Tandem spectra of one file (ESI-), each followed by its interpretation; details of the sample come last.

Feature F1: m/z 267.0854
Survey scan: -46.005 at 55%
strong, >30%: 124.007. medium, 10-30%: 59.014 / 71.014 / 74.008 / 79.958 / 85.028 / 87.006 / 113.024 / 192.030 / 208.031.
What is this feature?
By mass alone: 71.014 C3H3O2-, 59.014 C2H3O2-. Observed at 6.2 min.

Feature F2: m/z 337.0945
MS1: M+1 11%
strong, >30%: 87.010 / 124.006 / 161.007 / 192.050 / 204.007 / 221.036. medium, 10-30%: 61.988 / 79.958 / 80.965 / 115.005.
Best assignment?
By mass alone: 115.005 C4H3O4-, 87.010 C3H3O3-. Observed at 6.2 min.

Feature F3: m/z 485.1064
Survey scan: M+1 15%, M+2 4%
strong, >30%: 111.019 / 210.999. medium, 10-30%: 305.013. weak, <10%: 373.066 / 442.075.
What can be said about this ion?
Ranked ion formulas (unconfirmed): C19H21N2O13- 0.09. Observed at 6.2 min.

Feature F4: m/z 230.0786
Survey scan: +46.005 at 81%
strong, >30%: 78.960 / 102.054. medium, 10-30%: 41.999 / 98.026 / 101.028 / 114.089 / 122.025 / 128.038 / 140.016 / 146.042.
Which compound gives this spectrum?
By mass alone: 98.026 C4H4NO2-. Observed at 6.2 min.

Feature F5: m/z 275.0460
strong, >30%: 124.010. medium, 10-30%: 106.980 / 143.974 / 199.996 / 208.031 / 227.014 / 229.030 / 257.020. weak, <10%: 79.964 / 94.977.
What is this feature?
No confident match or formula. Observed at 6.2 min.

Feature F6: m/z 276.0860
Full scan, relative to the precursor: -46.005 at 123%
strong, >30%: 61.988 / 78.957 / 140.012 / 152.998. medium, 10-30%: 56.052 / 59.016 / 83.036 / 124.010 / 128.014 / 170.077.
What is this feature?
By mass alone: 56.052 C3H6N-. Observed at 6.2 min.

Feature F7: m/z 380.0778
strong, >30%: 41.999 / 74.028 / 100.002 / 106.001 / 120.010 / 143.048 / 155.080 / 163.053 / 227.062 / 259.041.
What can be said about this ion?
No annotation. Observed at 6.2 min.

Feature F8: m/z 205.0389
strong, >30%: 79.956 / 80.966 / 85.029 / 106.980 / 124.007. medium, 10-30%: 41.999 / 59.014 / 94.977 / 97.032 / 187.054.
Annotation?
By mass alone: 59.014 C2H3O2-. Ranked ion formulas (unconfirmed): C5H9N4O3S- 0.30. Observed at 6.2 min.

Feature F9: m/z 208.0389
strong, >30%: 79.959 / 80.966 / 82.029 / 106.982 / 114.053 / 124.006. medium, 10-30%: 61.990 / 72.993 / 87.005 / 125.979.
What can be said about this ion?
By mass alone: 72.993 C2HO3-. Observed at 6.2 min.

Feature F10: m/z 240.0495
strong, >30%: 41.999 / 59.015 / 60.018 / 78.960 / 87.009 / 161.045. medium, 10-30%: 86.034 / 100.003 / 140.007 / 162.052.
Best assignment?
By mass alone: 100.003 C3H2NO3-, 87.009 C3H3O3-, 59.015 C2H3O2-. Observed at 6.2 min.

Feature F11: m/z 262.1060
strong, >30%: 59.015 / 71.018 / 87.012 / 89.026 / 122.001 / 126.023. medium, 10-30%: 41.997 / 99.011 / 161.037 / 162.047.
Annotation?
By mass alone: 99.011 C4H3O3-, 59.015 C2H3O2-. Observed at 6.2 min.

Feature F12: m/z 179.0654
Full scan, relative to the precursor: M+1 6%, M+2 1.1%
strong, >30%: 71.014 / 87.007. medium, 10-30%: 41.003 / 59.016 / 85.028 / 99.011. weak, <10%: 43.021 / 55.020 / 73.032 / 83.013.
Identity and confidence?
By mass alone: 41.003 C2HO-. Observed at 6.3 min.

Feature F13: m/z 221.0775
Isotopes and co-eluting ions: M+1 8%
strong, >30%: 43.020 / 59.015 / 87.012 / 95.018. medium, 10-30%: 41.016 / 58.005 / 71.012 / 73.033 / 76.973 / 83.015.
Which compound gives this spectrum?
Precursor loses C6H12O6 to 41.016. By mass alone: 83.015 C4H3O2-, 59.015 C2H3O2-, 43.020 C2H3O-. Observed at 6.3 min.

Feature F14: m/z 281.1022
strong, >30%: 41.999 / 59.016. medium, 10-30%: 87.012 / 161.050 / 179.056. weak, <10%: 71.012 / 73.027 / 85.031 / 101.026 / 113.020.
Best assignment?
Best ion formula, uncertain: C14H17O6-. Much of the strong signal is not assigned to this ion. The spectrum may be mixed. Observed at 6.3 min.

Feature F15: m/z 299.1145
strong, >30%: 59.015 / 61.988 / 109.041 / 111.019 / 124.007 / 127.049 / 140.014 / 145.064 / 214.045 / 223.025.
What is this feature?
By mass alone: 111.019 C4H3N2O2-, 59.015 C2H3O2-. Observed at 6.3 min.

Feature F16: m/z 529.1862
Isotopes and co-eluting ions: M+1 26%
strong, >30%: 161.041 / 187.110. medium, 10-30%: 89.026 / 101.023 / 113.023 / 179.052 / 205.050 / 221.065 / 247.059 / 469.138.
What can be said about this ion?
No annotation. Observed at 6.3 min.

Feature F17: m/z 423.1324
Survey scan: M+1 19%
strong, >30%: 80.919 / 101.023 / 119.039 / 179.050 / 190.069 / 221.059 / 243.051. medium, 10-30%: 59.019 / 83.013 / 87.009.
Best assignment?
By mass alone: 87.009 C3H3O3-. Observed at 6.3 min.

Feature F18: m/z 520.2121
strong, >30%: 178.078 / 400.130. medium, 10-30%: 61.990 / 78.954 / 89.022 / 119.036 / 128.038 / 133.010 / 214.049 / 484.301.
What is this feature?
No confident match or formula. Observed at 6.3 min.

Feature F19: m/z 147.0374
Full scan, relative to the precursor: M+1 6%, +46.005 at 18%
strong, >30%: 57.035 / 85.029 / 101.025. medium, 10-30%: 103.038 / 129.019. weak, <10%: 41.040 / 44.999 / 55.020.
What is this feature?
Unknown. Observed at 6.3 min.

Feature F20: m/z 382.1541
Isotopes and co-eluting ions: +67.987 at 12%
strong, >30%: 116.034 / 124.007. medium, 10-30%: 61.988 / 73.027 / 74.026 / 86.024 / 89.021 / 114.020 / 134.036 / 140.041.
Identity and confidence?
By mass alone: 114.020 C4H4NO3-, 74.026 C2H4NO2-. Commonly read as 74.026 (glycinate), though other structures fit. Observed at 6.3 min.

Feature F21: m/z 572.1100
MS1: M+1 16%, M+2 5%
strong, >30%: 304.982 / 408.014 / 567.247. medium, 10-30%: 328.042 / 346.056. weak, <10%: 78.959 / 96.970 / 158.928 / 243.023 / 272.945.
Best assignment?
Best ion formula, uncertain: C19H23N7O12P-. This scan alone may not settle the call. Observed at 6.3 min.

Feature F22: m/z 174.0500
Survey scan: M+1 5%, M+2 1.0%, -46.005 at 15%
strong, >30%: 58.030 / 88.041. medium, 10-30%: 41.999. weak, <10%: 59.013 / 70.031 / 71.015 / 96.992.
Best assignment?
Ranked ion formulas (unconfirmed): C5H8N3O4- 0.56. Assuming C5H8N3O4-: main product ions: 88.041 C3H6NO2-, 71.015 C3H3O2-, 58.030 C2H4NO-, 41.999 CNO-. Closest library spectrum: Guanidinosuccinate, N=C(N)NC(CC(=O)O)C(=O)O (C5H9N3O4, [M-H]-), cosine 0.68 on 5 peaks; too weak to name it. Observed at 6.3 min.

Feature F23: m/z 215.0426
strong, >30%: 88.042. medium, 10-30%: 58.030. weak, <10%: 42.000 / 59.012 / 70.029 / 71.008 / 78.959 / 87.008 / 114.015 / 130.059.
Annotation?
By mass alone: 88.042 C3H6NO2-, 58.030 C2H4NO-. Ranked ion formulas (unconfirmed): C6H7N4O5- 0.19. Observed at 6.3 min.

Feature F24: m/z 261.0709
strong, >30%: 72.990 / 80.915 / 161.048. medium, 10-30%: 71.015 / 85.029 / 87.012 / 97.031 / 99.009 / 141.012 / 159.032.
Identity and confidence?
By mass alone: 71.015 C3H3O2-. Observed at 6.3 min.

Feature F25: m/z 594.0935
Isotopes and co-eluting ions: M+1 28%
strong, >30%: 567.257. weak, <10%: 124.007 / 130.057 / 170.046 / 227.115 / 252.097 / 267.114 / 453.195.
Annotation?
Best ion formula, uncertain: C19H22N7NaO12P-. This ion alone may not settle the call. Much of the strong signal is not assigned to this ion. Observed at 6.3 min.

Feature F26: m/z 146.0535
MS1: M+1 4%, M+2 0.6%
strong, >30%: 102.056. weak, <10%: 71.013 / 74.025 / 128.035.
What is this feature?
Unassigned. Observed at 6.3 min.

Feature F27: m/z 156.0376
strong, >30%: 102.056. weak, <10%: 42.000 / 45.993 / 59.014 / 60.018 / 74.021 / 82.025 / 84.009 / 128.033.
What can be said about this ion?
By mass alone: 59.014 C2H3O2-. Observed at 6.3 min.

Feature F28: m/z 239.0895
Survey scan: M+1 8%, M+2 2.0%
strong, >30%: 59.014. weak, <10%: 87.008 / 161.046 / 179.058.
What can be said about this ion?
By mass alone: 59.014 C2H3O2-. Ranked ion formulas (unconfirmed): C12H15O5- 0.29. Observed at 6.3 min.

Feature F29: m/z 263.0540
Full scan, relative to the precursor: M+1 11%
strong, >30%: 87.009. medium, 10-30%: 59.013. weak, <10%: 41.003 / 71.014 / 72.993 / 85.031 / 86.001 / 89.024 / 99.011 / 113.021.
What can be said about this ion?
By mass alone: 87.009 C3H3O3-, 85.031 C4H5O2-, 71.014 C3H3O2-, 59.013 C2H3O2-. Observed at 6.3 min.

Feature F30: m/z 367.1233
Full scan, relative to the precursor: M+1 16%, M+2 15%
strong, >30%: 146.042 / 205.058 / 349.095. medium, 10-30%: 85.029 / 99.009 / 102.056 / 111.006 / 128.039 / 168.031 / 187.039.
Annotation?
By mass alone: 102.056 C4H8NO2-. Observed at 6.3 min.

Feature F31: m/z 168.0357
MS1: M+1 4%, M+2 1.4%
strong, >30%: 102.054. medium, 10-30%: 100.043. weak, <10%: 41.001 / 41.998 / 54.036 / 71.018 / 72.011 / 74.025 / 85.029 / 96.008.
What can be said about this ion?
By mass alone: 54.036 C3H4N-. Observed at 6.3 min.

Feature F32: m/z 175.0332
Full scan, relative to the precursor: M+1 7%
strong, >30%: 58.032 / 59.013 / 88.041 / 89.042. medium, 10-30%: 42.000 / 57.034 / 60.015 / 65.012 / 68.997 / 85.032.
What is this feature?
By mass alone: 59.013 C2H3O2-. Observed at 6.3 min.

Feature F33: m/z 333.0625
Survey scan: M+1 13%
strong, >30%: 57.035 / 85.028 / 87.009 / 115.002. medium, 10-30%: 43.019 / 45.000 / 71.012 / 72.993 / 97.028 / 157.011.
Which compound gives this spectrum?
By mass alone: 87.009 C3H3O3-, 72.993 C2HO3-, 57.035 C3H5O-, 43.019 C2H3O-. Observed at 6.3 min.

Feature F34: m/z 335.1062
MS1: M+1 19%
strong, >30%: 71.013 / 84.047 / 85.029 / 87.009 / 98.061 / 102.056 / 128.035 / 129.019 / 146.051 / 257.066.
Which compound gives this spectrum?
By mass alone: 102.056 C4H8NO2-, 87.009 C3H3O3-, 84.047 C4H6NO-, 71.013 C3H3O2-. Ranked ion formulas (unconfirmed): C16H19N2O4S- 0.48. Observed at 6.3 min.

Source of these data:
Sample origin: Haliotis discus hannai
Mass spectrometer: ABI Sciex 5600 TripleTOF
Sample metadata: material: hepatopancreas; method: negative ion mode, HILIC; acclimation: 30 °C for 62 days; treatment: 31 °C acute heat for 3 hours; heat exposure: group H exposure to 31°C for 3hours; chromatography: HILIC; Acquity UPLC BEH Amide (100 x 2.1mm, 1.7µm)
Data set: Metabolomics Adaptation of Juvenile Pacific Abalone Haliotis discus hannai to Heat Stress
